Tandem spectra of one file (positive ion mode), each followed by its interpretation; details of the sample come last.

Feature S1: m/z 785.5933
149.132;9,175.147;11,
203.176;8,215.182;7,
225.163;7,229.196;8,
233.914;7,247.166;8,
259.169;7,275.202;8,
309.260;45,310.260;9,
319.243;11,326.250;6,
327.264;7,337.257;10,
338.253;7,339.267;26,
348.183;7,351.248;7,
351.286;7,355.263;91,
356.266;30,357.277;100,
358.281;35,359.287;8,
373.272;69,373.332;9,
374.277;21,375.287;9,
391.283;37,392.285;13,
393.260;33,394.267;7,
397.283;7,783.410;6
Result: Best ion formula, uncertain: C48H81O8+. tR 469 s.

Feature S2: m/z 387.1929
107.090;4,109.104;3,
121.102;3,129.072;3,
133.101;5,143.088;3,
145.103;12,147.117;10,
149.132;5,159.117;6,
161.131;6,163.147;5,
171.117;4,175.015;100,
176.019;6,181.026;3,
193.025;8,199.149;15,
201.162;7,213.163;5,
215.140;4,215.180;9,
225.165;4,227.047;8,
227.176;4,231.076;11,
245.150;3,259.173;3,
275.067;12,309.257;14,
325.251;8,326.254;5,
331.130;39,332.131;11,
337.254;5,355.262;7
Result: Precursor loses C4H8 to 331.130. Assigned ions: 331.130 C15H24O6P+, 275.067 C11H16O6P+, 231.076 C10H16O4P+, 199.149 C15H19+, 175.015 C6H8O4P+, 145.103 C11H13+. Best ion formula, uncertain: C19H32O6P+. tR 475 s.
Chance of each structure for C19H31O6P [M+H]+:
CC(C)(C)c1ccc(OP2(=O)OCC(CO)(CO)CO2)c(C(C)(C)C)c1 (in silico): 0.18
something else: 0.82

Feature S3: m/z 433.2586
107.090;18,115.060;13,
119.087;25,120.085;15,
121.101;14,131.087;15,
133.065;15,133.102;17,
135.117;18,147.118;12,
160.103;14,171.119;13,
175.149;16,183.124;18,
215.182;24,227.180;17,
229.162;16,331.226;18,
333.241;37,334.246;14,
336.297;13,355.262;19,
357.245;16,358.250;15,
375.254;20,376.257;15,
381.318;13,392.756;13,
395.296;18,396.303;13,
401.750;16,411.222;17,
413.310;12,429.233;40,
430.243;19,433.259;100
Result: Best ion formula, uncertain: C25H37O6+. tR 478 s.

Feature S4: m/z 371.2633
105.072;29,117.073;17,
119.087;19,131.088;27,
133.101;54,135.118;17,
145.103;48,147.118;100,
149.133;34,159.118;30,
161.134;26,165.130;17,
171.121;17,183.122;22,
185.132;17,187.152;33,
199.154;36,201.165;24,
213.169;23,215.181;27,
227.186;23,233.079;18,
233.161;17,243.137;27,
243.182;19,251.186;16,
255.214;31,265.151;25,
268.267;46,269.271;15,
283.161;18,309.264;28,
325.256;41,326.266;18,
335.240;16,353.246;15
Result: Precursor loses CH2O2 to 325.256. Small ions: 165.130 C11H17O+, 135.118 C10H15+. Formula candidates: C21H39O3S+, score 0.16. tR 481 s.

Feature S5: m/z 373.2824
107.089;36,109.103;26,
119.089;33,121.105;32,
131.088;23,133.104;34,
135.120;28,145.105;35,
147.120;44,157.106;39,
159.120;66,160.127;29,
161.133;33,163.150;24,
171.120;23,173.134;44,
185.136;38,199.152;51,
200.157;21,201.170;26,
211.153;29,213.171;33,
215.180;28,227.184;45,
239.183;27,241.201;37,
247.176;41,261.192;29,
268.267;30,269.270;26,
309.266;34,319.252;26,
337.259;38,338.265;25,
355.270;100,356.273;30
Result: Precursor loses 3 H2O to 319.252, CH2O2 + H2O to 309.266. Small ions: 163.150 C12H19+, 109.103 C8H13+. tR 486 s.

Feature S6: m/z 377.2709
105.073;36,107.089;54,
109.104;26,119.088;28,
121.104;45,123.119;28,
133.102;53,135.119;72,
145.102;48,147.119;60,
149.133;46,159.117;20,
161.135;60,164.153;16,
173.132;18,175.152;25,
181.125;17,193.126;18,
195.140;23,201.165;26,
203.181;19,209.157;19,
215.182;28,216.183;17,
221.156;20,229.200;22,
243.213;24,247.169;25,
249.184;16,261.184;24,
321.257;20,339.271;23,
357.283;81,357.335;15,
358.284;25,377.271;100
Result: Best ion formula, uncertain: C23H37O4+. This scan alone may not settle the call. tR 511 s.

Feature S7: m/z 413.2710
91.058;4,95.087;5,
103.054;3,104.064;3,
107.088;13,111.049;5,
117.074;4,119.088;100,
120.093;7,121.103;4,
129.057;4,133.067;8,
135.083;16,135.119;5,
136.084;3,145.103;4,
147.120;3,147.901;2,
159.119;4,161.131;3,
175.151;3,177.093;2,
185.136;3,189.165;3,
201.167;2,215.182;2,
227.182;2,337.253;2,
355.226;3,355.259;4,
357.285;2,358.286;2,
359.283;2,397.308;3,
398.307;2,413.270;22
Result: The ion is C24H38NaO4+. This scan alone may not settle the call. Some main peaks are unassigned, so the spectrum may be mixed. tR 512 s.

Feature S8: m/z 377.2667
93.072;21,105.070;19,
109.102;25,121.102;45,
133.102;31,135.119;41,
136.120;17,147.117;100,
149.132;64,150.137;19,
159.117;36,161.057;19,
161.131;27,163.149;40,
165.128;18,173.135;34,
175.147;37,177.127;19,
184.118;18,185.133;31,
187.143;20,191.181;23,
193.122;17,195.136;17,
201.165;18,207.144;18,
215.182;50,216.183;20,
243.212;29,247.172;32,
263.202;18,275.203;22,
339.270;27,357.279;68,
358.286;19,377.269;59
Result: Best ion formula, uncertain: C23H37O4+. tR 524 s.

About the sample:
Organism or sample type: Homo sapiens
Acquired on: maXis
Study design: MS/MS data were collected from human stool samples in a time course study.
Material: stool
Method: maXis instrument, MS/MS
Data set: Human Stool Study from Human Stool
